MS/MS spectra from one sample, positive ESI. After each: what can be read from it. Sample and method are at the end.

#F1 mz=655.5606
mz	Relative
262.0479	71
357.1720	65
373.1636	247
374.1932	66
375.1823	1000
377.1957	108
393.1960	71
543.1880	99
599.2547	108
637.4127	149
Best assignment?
Best ion formula, uncertain: C38H75N2O6+. This scan alone may not settle the call. RT 8.8 min.

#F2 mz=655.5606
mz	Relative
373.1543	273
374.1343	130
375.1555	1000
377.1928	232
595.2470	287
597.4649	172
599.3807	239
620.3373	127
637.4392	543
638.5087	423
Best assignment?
Best ion formula, uncertain: C38H75N2O6+. This scan alone may not settle the call. RT 8.8 min.

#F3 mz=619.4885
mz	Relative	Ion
337.2349	47	C18H34NaO4+
338.2384	23
339.2500	616	C18H36NaO4+
619.4889	1000	C36H68NaO6+ (precursor)
Annotation?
Best ion formula, uncertain: C36H68NaO6+. RT 8.8 min.

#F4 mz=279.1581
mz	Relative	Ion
95.0850	104	C7H11+ (loss of C9H12O4)
109.1002	55	C8H13+ (loss of C8H10O4)
123.1167	40
137.1324	51	C10H17+ (loss of C6H6O4)
149.0228	1000	C8H5O3+ (loss of C8H18O)
261.2202	56
Best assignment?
[M+H]+ of C16H22O4; a weak lead is Dibutyl phthalate, CCCCOC(=O)c1ccccc1C(=O)OCCCC or something close to it. Class: Benzene and substituted derivatives. RT 8.8 min.
Chance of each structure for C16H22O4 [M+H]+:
- Dibutyl phthalate, CCCCOC(=O)c1ccccc1C(=O)OCCCC, p=51%
- Diisobutyl phthalate, CC(C)COC(=O)c1ccccc1C(=O)OCC(C)C, p=7%
- MEHP, CCCCC(CC)COC(=O)c1ccccc1C(=O)O, p=5%
- not listed, p=37%

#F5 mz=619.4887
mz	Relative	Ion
337.2349	60	C18H34NaO4+
339.2501	801	C18H36NaO4+
619.4891	1000	C36H68NaO6+ (precursor)
Which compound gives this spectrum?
Best ion formula, uncertain: C36H68NaO6+. RT 9.0 min.

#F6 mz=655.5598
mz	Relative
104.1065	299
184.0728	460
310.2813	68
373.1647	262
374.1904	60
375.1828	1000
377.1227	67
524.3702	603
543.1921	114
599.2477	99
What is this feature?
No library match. Formula: undetermined. Low-mass fragments fit 104.1065 C5H14NO+. Commonly read as 104.1065 (choline), though other structures fit. RT 9.0 min.

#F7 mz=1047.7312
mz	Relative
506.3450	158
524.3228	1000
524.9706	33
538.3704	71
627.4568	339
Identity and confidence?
Ion formula C52H109N2O14P2+; adduct and structure open. This scan alone may not settle the call. Much of the strong signal is not assigned to this ion. RT 9.0 min.

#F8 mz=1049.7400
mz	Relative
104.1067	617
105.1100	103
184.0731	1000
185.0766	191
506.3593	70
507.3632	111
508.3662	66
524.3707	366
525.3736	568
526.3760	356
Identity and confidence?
Best ion formula, uncertain: C52H109N2O14P2+. The selected precursor is its M+2 isotope peak. RT 9.1 min.

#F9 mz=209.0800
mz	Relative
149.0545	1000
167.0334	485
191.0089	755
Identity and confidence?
Ion formula C11H13O4+; adduct and structure open. Much of the strong signal is not assigned to this ion. RT 9.3 min.

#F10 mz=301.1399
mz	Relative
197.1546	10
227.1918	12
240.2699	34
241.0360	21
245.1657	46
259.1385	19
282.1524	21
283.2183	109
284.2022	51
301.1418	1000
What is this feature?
Best ion formula, uncertain: C16H22NaO4+. This scan alone may not settle the call. RT 9.3 min.

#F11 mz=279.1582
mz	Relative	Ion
95.0850	73	C7H11+ (loss of C9H12O4)
109.1012	40	C8H13+ (loss of C8H10O4)
123.1158	39
149.0229	1000	C8H5O3+ (loss of C8H18O)
Identity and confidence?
[M+H]+ of C16H22O4; a weak lead is Dibutyl phthalate, CCCCOC(=O)c1ccccc1C(=O)OCCCC or something close to it. Class: Benzene and substituted derivatives. RT 9.4 min.
Chance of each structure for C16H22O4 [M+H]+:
- Dibutyl phthalate, CCCCOC(=O)c1ccccc1C(=O)OCCCC, p=52%
- Diisobutyl phthalate, CC(C)COC(=O)c1ccccc1C(=O)OCC(C)C, p=7%
- MEHP, CCCCC(CC)COC(=O)c1ccccc1C(=O)O, p=5%
- not listed, p=36%

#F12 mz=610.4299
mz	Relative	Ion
417.3514	1000	C31H45+ (loss of C3H15NO8)
441.3480	43
557.4044	653	C31H57O8+ (loss of C3H3N)
575.4240	30
592.5546	56
593.4426	146
What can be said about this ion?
Likely formula C34H56O8 ([M+NH4]+, ion C34H60NO8+). Class: Prenol lipids. This scan alone may not settle the call. RT 9.5 min.
Chance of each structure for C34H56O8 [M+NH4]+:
- Cc1c(OC2OC(C(=O)O)C(O)C(O)C2O)cc2c(c1C)OC(C)(CCCC(C)CCCC(C)CCCC(C)C)CC2 (in silico), p=16%
- Cc1cc(OC2OC(C(=O)O)C(O)C(O)C2O)c(C)c2c1OC(C)(CCCC(C)CCCC(C)CCCC(C)C)CC2 (in silico), p=3%
- not listed, p=81%

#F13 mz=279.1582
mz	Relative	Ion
95.0851	44	C7H11+ (loss of C9H12O4)
109.1011	46	C8H13+ (loss of C8H10O4)
149.0231	1000	C8H5O3+ (loss of C8H18O)
Identity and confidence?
[M+H]+ of C16H22O4; a weak lead is Dibutyl phthalate, CCCCOC(=O)c1ccccc1C(=O)OCCCC or something close to it. Class: Benzene and substituted derivatives. RT 9.5 min.
Chance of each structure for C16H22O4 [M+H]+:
- Dibutyl phthalate, CCCCOC(=O)c1ccccc1C(=O)OCCCC, p=51%
- Diisobutyl phthalate, CC(C)COC(=O)c1ccccc1C(=O)OCC(C)C, p=7%
- MEHP, CCCCC(CC)COC(=O)c1ccccc1C(=O)O, p=5%
- not listed, p=37%

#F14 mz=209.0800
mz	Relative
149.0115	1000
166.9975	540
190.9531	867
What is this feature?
Best ion formula, uncertain: C11H13O4+. Much of the strong signal is not assigned to this ion. RT 9.6 min.

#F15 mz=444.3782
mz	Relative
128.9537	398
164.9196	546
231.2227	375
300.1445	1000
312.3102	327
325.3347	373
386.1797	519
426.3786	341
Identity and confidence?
Best ion formula, uncertain: C24H50N3O4+. This scan alone may not settle the call. RT 9.7 min.

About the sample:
Source: Homo sapiens
Instrument: LTQ Velos ETD
Preparation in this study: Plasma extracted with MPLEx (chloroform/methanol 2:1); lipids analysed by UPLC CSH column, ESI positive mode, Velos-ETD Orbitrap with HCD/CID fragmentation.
Sample metadata: material: blood plasma; clinical group: undiagnosed disease network participant (proband or relative); method: LC-MS/MS lipidomics, positive mode
Project: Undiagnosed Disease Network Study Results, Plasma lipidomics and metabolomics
